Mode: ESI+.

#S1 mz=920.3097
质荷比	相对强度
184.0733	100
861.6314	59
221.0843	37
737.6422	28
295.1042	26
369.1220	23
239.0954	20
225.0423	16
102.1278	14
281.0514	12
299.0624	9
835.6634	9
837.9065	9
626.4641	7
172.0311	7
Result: Likely siloxane background ion. This scan alone may not settle the call. tR 587 s. Energy setting: 23.

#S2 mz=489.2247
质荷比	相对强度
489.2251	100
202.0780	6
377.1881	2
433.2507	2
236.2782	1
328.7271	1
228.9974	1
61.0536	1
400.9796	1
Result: No annotation. tR 613 s. Energy setting: 23.

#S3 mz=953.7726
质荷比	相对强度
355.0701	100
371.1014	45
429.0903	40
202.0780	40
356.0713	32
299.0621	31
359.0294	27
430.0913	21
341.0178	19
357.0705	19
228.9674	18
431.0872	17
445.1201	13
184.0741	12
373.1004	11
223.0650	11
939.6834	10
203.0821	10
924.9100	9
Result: Likely siloxane background ion. This scan alone may not settle the call. The spectrum may be mixed. tR 614 s. Energy setting: 23.

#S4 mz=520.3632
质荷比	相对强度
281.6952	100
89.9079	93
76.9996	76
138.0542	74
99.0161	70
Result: Tentative composition C30H50NO6+. Much of the strong signal is not assigned to this ion. tR 623 s. Energy setting: 23.

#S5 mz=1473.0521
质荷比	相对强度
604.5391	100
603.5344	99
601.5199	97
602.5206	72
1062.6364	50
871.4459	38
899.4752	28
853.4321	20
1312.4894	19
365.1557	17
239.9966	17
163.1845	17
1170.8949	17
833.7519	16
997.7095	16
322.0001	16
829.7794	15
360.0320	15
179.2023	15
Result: Tentative composition C81H152NO17P2+. Much of the strong signal is not assigned to this ion. tR 642 s. Energy setting: 23.

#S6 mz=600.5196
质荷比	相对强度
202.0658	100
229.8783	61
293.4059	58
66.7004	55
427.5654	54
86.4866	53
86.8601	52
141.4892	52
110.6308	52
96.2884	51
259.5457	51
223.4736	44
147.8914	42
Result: Tentative composition C35H70NO6+. Much of the strong signal is not assigned to this ion. tR 654 s. Energy setting: 23.

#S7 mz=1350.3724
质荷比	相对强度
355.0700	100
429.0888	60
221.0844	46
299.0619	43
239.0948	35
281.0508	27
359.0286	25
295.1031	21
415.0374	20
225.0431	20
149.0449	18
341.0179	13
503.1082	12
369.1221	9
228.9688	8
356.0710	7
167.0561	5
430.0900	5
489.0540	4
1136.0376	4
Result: Unknown. tR 660 s. Energy setting: 23.

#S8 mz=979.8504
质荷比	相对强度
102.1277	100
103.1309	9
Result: Tentative composition C63H112NO6+. What was isolated is the M+1 isotope of that ion. tR 664 s. Energy setting: 23.

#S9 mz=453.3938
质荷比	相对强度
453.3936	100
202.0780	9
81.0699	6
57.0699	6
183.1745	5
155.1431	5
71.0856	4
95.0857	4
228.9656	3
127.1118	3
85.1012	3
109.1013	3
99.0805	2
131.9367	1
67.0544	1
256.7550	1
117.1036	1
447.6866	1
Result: The ion is C28H53O4+. Possibly formed in the source. tR 678 s. Energy setting: 23.
Peak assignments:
- 57.0699 C4H9+
- 67.0544 C5H7+
- 71.0856 C5H11+
- 81.0699 C6H9+
- 85.1012 C6H13+
- 95.0857 C7H11+
- 99.0805 C6H11O+
- 109.1013 C8H13+
- 127.1118 C8H15O+
- 155.1431 C10H19O+
- 183.1745 C12H23O+
- 453.3936 C28H53O4+ precursor

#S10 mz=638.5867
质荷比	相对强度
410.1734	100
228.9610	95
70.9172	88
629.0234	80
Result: Tentative composition C43H76NO2+. Another ion of the same compound would help confirm this. Much of the strong signal is not assigned to this ion. tR 696 s. Energy setting: 23.

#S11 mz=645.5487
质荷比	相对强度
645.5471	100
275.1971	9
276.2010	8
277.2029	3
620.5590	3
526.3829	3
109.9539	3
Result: Tentative composition C43H72NaO2+. What was isolated is the M+2 isotope of that ion. tR 698 s. Energy setting: 23.

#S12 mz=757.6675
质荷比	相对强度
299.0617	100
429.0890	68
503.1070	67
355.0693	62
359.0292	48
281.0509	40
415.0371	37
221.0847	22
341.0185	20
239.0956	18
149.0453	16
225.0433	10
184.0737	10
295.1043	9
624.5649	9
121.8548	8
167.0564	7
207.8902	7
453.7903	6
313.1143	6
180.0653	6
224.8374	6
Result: No annotation. tR 703 s. Energy setting: 23.

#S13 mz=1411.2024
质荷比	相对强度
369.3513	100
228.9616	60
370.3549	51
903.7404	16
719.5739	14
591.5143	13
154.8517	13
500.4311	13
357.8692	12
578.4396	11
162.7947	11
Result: Tentative composition C98H156NO4+. Another ion of the same compound would help confirm this. Much of the strong signal is not assigned to this ion. tR 705 s. Energy setting: 23.

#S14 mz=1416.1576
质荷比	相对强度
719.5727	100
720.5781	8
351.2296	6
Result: Tentative composition C98H152NaO4+. Another ion of the same compound would help confirm this. Much of the strong signal is not assigned to this ion. tR 705 s. Energy setting: 23.

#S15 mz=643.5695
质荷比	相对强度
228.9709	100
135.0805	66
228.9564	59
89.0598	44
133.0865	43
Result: The ion is C38H76NO6+. What was isolated is the M+1 isotope of that ion. tR 712 s. Energy setting: 23.

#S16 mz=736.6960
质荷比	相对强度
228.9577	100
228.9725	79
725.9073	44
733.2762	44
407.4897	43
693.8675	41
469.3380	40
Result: Tentative composition C50H90NO2+. Much of the strong signal is not assigned to this ion. tR 718 s. Energy setting: 23.

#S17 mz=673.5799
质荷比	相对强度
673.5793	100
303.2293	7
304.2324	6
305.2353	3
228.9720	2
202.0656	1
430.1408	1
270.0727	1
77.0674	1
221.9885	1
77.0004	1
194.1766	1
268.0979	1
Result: Tentative composition C45H76NaO2+. What was isolated is the M+2 isotope of that ion. tR 718 s. Energy setting: 23.

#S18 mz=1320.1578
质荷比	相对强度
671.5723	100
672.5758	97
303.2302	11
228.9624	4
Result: Tentative composition C90H152NaO4+. Another ion of the same compound would help confirm this. Much of the strong signal is not assigned to this ion. tR 718 s. Energy setting: 23.

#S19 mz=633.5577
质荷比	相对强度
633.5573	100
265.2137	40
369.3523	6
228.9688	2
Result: Ranked ion formulas (unconfirmed): C42H74NaO2+ 0.12. tR 719 s. Energy setting: 23.

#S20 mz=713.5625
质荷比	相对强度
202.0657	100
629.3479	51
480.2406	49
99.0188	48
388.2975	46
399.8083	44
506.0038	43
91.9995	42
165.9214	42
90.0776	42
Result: Tentative composition C47H78KO2+. Another ion of the same compound would help confirm this. Much of the strong signal is not assigned to this ion. tR 727 s. Energy setting: 23.

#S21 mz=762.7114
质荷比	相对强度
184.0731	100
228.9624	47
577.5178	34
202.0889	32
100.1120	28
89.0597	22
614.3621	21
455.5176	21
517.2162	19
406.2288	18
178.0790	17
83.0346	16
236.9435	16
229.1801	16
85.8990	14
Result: No annotation. tR 730 s. Energy setting: 23.

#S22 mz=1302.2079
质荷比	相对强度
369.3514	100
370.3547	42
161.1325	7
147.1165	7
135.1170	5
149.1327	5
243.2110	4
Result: Tentative composition C90H157O4+. tR 739 s. Energy setting: 23.
Peak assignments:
- 135.1170 C10H15+
- 147.1165 C11H15+
- 149.1327 C11H17+
- 161.1325 C12H17+
- 243.2110 C18H27+
- 369.3514 C27H45+

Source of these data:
Source: Homo sapiens
Mass spectrometer: Thermo Orbitrap Exploris 240
Preparation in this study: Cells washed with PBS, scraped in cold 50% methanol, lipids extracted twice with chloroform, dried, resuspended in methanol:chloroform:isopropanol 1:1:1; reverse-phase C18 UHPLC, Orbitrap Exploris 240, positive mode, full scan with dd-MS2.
Run details: strain: HFF-hTERT fibroblasts; material: cultured fibroblast cells; time: 48 hours post infection; treatment: HCMV infection (TB40/E-GFP); sample source: Primary human fibroblast cells (HFF)
Title: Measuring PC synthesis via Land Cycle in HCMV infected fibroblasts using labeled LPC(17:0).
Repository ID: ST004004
